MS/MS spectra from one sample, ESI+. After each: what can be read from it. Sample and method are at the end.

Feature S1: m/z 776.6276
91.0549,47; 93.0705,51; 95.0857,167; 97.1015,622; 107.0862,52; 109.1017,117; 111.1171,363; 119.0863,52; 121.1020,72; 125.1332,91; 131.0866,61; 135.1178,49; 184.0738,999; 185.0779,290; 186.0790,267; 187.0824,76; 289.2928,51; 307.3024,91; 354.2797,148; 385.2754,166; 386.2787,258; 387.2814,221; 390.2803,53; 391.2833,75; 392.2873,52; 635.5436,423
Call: Fragments with one fitting formula: 125.1332 C9H17+, 121.1020 C9H13+, 119.0863 C9H11+, 111.1171 C8H15+, 109.1017 C8H13+, 107.0862 C8H11+, 97.1015 C7H13+, 95.0857 C7H11+, 93.0705 C7H9+. RT = 20.5 min

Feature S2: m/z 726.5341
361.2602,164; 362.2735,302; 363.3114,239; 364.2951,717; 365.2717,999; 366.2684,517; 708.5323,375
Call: Tentative composition C41H75NO7P+. The selected precursor is its M+2 isotope peak. (p = 0.53). RT = 20.6 min

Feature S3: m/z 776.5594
184.0114,102; 266.2303,46; 364.2206,999; 413.2867,540; 418.3134,41; 718.5334,115 = C43H75O6P+•; 758.5331,158
Call: Tentative composition C45H79NO7P+. (p = 0.51). RT = 21.3 min

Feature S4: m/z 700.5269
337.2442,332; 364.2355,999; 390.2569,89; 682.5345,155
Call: Ion formula C39H75NO7P+; adduct and structure open. A better scan would help confirm this. RT = 21.0 min

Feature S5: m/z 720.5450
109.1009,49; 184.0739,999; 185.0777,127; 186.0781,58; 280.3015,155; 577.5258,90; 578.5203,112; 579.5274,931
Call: Tentative composition C39H77NO8P+. The selected precursor is its M+2 isotope peak. (p = 0.58). RT = 21.3 min

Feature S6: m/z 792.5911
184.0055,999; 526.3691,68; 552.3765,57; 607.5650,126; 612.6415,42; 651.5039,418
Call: Tentative composition C46H83NO7P+. A better scan would help confirm this. RT = 20.3 min

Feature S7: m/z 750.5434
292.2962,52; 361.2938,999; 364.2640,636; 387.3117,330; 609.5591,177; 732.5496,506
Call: Ion formula C43H77NO7P+; adduct and structure open. A better scan would help confirm this. RT = 20.7 min

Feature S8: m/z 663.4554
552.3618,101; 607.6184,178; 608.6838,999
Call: Ion formula C42H64O4P+; adduct and structure open. A better scan would help confirm this. Much of the strong signal is not assigned to this ion. RT = 21.5 min

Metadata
Organism or sample type: Homo sapiens
Mass spectrometer: LTQ Orbitrap Velos
Material: cells
Treatment: mock infection
Strain: HEK293T-ACE2
Study: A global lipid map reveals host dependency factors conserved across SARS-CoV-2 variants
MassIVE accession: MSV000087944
